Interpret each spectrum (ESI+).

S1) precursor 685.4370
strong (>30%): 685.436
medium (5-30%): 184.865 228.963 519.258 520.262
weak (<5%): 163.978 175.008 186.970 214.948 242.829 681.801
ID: Best ion formula, uncertain: C42H63NaO4P+. Another ion of the same compound would help confirm this. Retention 6.5 min.

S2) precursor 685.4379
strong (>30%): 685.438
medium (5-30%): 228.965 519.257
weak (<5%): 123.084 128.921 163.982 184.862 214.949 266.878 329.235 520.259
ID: Best ion formula, uncertain: C42H63NaO4P+. Another ion of the same compound would help confirm this. Retention 6.5 min.

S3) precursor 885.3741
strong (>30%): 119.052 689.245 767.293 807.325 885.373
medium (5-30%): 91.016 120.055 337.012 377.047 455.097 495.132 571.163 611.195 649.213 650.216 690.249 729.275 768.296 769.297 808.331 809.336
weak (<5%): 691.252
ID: Best ion formula, uncertain: C42H61O20+. Another ion of the same compound would help confirm this. Retention 6.6 min.

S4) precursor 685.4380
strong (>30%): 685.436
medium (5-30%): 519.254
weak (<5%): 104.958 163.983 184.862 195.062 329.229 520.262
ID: Best ion formula, uncertain: C42H63NaO4P+. Another ion of the same compound would help confirm this. Retention 6.6 min.

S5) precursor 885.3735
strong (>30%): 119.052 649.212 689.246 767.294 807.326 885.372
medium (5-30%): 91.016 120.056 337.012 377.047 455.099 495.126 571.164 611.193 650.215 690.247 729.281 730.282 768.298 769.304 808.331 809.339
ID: Best ion formula, uncertain: C42H61O20+. Another ion of the same compound would help confirm this. Retention 6.6 min.

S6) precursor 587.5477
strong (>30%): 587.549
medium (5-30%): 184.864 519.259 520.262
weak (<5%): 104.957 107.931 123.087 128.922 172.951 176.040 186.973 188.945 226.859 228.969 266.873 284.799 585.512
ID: Likely inorganic or metal-containing ion. This scan alone may not settle the call. Retention 6.9 min.

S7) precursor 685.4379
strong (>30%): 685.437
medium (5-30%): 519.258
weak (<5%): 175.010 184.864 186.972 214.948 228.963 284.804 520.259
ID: Best ion formula, uncertain: C42H63NaO4P+. Another ion of the same compound would help confirm this. Retention 7.2 min.

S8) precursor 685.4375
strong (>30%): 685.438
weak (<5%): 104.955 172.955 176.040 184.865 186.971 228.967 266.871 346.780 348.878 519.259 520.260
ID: Best ion formula, uncertain: C42H63NaO4P+. Another ion of the same compound would help confirm this. Retention 7.2 min.

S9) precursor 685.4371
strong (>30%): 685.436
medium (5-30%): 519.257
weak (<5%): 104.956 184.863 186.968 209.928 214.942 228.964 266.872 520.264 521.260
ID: Best ion formula, uncertain: C42H63NaO4P+. Another ion of the same compound would help confirm this. Retention 7.3 min.

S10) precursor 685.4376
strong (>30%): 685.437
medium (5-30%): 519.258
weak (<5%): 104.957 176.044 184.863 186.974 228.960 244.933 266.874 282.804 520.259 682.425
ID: Best ion formula, uncertain: C42H63NaO4P+. Another ion of the same compound would help confirm this. Retention 7.3 min.

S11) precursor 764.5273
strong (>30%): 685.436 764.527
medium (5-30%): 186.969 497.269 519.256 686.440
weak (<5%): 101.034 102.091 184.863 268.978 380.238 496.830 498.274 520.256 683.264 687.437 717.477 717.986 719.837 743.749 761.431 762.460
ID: Small ions: 102.091 C5H12NO+, 101.034 C3H5N2O2+. Retention 7.7 min.

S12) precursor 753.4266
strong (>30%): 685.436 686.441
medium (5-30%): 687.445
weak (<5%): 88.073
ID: Candidate ion formulas, none certain: C40H67O9P2+ (score 0.13, explains 86%). Retention 8.4 min.

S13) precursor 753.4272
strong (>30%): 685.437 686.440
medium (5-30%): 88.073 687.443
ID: Candidate ion formulas, none certain: C40H67O9P2+ (score 0.13, explains 87%). Retention 8.4 min.

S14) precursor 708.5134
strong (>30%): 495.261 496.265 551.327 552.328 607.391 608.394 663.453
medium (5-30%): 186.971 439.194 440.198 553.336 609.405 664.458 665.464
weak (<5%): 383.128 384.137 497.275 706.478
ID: Precursor loses C2H7N to 663.453. Candidate ion formulas, none certain: C37H76NO7P2+ (score 0.10, explains 71%). Retention 8.4 min.

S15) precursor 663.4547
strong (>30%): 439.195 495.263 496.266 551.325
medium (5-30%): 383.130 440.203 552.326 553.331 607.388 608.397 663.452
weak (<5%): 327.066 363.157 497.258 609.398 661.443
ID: Best ion formula, uncertain: C42H64O4P+. The call may need more than this one scan. Retention 8.4 min.

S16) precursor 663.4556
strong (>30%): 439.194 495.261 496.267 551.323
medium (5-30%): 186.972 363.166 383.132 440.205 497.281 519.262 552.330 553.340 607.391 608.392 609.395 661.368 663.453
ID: Best ion formula, uncertain: C42H64O4P+. The call may need more than this one scan. Retention 8.5 min.

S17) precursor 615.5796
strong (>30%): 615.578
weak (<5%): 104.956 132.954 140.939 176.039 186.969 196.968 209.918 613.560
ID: Likely inorganic or metal-containing ion. Retention 8.9 min.

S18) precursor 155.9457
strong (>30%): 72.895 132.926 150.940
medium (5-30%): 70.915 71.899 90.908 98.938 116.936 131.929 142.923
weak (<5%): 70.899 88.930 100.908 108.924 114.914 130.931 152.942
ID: Likely inorganic or metal-containing ion. Retention 9.5 min.

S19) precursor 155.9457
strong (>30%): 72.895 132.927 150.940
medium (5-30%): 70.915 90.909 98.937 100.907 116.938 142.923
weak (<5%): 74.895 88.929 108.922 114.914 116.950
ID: Likely inorganic or metal-containing ion. Retention 9.5 min.

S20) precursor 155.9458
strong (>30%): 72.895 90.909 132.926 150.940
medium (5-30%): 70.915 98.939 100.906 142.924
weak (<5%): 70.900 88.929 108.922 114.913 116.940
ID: Likely inorganic or metal-containing ion. Retention 9.5 min.

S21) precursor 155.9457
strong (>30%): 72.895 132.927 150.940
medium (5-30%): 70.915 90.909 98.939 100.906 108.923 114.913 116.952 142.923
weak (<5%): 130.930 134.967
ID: Likely inorganic or metal-containing ion. Retention 9.6 min.

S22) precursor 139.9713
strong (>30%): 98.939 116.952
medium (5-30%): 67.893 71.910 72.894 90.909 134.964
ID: Likely inorganic or metal-containing ion. Retention 9.6 min.

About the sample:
Organism or sample type: Paenibacillus
Instrument: impact HD
Study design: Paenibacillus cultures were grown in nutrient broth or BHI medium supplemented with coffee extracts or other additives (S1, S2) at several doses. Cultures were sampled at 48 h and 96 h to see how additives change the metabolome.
Sample metadata: medium: Nutrient Broth; time: 96 h; material: bacterial culture extract
Study: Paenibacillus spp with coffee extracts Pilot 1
